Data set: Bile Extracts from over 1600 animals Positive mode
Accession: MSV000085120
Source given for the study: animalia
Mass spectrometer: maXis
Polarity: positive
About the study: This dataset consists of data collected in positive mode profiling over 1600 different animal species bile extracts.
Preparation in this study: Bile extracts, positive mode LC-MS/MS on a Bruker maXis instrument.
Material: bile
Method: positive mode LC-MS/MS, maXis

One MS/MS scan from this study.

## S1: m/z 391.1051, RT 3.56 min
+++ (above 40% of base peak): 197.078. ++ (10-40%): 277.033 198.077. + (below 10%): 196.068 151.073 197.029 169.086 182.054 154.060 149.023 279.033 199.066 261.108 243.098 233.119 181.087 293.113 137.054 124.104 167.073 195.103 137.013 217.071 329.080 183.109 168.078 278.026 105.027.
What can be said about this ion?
Formula candidates: C17H19N4O5S+, score 0.12.
